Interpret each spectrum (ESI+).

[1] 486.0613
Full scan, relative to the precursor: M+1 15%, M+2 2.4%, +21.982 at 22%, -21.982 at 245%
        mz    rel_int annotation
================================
  274.0544      1.000
  275.0568      0.093
  252.0724      0.067
  486.0587      0.056 C14H18N5NaO11P+ precursor
  184.0728      0.052
  120.9669      0.051
  136.0620      0.043 C5H6N5+ protonated adenine
  158.0437      0.042 C5H5N5Na+
  162.0782      0.038
  486.0676      0.036 C14H18N5NaO11P+ precursor
  234.9960      0.031
Result: Likely N(6)-(1,2-dicarboxyethyl)-AMP, O=C(O)CC(Nc1ncnc2c1ncn2C1OC(COP(=O)(O)O)C(O)C1O)C(=O)O (C14H18N5O11P, [M+Na]+). Likely class: Purine nucleotides. Estimated probability 0.78. RT = 12.3 min CE 15.
Possible structures for C14H18N5O11P [M+Na]+ (probability): N(6)-(1,2-dicarboxyethyl)-AMP, O=C(O)CC(Nc1ncnc2c1ncn2C1OC(COP(=O)(O)O)C(O)C1O)C(=O)O: 0.78; none of these: 0.22

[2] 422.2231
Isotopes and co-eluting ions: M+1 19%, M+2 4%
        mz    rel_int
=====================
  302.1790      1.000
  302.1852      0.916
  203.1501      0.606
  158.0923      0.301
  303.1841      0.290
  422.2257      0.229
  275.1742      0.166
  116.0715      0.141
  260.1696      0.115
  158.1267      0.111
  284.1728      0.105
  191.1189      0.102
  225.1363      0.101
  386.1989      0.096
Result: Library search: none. No confident formula. By mass alone: 158.0923 C6H12N3O2+, 116.0715 C5H10NO2+. RT = 12.3 min CE 15.

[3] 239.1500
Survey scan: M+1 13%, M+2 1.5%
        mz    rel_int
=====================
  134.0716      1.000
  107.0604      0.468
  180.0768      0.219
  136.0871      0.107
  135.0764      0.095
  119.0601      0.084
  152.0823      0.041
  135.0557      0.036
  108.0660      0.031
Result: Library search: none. Formula candidates: C11H19N4O2+, score 0.56. The first would be C11H18N4O2 as [M+H]+. Under C11H19N4O2+: fragments: 180.0768 C8H10N3O2+, 152.0823 C7H10N3O+, 136.0871 C7H10N3+, 134.0716 C7H8N3+, 119.0601 C7H7N2+, 107.0604 C6H7N2+. Precursor loses C3H9N to 180.0768. RT = 12.3 min CE 15.

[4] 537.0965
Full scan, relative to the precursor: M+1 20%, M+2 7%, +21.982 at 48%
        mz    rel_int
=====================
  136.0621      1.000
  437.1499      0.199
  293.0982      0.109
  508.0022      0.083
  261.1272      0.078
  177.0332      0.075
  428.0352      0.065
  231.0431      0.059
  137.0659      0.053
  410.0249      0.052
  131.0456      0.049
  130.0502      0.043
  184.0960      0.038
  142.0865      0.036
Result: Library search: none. No confident formula. RT = 12.4 min CE 15.

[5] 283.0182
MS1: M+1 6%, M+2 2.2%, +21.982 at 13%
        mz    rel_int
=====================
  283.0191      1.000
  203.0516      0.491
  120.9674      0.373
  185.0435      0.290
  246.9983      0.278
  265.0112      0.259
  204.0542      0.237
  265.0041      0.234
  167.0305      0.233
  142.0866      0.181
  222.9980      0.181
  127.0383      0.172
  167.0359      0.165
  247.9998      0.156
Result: Ion formula C6H13NaO9P+; adduct and structure open. RT = 12.4 min CE 15.

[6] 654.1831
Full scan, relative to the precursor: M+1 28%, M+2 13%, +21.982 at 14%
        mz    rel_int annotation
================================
  171.0767      1.000 C7H11N2O3+
  231.0430      0.692
  654.1835      0.658 C22H36N7O12S2+ precursor
  130.0504      0.607 C5H8NO3+
  525.1411      0.398
  177.0330      0.314
  355.0732      0.220
  421.0837      0.189
  562.1256      0.166
  235.0204      0.160
  131.0454      0.154 C4H7N2O3+
  185.0382      0.151
  288.0647      0.142
  381.0882      0.135
Result: Ion formula probably C22H36N7O12S2+. Estimated probability 0.50. RT = 12.4 min CE 15.

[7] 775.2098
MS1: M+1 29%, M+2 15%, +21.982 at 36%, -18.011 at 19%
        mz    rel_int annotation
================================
  231.0435      1.000
  550.1260      0.647
  355.0734      0.637
  177.0331      0.594
  421.0833      0.545
  130.0502      0.354 C5H8NO3+
  484.1150      0.272
  238.0712      0.259
  235.0200      0.209
  131.0455      0.205 C4H7N2O3+
  757.1985      0.190 C26H41N6O16S2+ (H2O lost)
  288.0645      0.171
  775.2120      0.165 C26H43N6O17S2+ precursor
  243.0437      0.160
Result: Ion formula probably C26H43N6O17S2+. Estimated probability 0.59. RT = 12.6 min CE 15.
Possible structures for C26H42N6O17S2 [M+H]+ (probability): NC(CCC(=O)NC(CSSCC(NC(=O)CCC(NCC(=O)C(O)C(O)C(O)CO)C(=O)O)C(=O)NCC(=O)O)C(=O)NCC(=O)O)C(=O)O (in silico): 0.17; none of these: 0.83

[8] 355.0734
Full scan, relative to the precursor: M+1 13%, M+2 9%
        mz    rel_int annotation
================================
  177.0332      1.000 C5H9N2O3S+
  131.0458      0.755 C4H7N2O3+
  130.0503      0.362 C5H8NO3+
  113.0346      0.341 C4H5N2O2+
  116.0168      0.259 C4H6NOS+
  131.9933      0.241
  235.0182      0.200
  162.0215      0.173 C5H8NO3S+
  235.0244      0.165
  144.0119      0.160 C5H6NO2S+
  100.0219      0.118  C4H6NS+
  160.0055      0.109
  112.0395      0.085 C5H6NO2+
  189.0141      0.084 C5H5N2O6+
Result: [M+H]+ of C10H18N4O6S2; a weak lead is Cys-Gly disulfide, NC(CSSCC(N)C(=O)NCC(=O)O)C(=O)NCC(=O)O or something close to it. Estimated probability 0.52. RT = 12.6 min CE 15.
Possible structures for C10H18N4O6S2 [M+H]+ (probability): Cys-Gly disulfide, NC(CSSCC(N)C(=O)NCC(=O)O)C(=O)NCC(=O)O: 0.39; none of these: 0.61

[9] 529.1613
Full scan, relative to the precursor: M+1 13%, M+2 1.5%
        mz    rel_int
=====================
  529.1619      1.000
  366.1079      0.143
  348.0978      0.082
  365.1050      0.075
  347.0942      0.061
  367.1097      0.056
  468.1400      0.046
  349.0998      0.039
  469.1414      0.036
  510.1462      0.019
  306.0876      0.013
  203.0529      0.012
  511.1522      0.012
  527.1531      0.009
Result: Ion formula probably C18H32NaO16+. The selected precursor is its M+2 isotope peak. RT = 12.7 min CE 15.

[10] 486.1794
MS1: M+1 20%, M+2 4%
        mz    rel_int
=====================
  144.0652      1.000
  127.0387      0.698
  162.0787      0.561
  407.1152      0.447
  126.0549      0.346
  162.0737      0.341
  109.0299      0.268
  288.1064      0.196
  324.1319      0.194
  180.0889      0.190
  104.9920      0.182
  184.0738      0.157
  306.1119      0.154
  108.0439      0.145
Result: Ion formula C18H32NO14+; adduct and structure open. This scan alone may not settle the call. RT = 12.8 min CE 15.

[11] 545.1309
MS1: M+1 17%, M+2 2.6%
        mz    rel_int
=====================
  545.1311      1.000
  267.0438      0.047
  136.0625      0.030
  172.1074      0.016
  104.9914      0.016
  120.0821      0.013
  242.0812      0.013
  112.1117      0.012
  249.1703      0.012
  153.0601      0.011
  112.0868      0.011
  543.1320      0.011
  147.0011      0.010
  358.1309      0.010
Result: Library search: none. Formula candidates: C23H20F3N8O3S+, score 0.14. By mass alone: 172.1074 C7H14N3O2+, 112.1117 C7H14N+, 112.0868 C5H10N3+. RT = 12.8 min CE 15.

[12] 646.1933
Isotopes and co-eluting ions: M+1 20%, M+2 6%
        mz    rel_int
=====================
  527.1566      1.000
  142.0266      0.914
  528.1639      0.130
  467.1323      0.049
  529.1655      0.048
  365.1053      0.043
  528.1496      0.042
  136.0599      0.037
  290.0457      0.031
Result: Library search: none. Formula candidates: C25H37NNaO17+, score 0.22; C38H29N3NaO6+, score 0.14. RT = 12.8 min CE 15.

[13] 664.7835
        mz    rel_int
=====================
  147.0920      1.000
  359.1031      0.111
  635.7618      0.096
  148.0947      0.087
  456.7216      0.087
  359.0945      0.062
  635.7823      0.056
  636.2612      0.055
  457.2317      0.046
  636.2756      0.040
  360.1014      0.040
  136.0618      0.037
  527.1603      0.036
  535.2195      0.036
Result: Reads as multiply charged ion. This ion alone may not settle the call. Estimated probability 0.90. The spectrum may be mixed. RT = 12.8 min CE 15.

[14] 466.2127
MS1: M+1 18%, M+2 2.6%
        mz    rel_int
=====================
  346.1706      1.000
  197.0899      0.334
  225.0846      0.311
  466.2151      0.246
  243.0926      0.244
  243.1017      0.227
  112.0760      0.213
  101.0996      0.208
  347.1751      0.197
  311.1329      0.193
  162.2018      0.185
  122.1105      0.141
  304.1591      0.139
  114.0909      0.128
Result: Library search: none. No confident formula. By mass alone: 112.0760 C6H10NO+. RT = 12.9 min CE 15.

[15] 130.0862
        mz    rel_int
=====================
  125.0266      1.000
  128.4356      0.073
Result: Ion formula probably C6H12NO2+. This scan alone may not settle the call. Much of the strong signal is not assigned to this ion. The spectrum may be mixed. RT = 12.9 min CE 15.

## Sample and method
Mass spectrometer: Waters SYNAPT G2-S
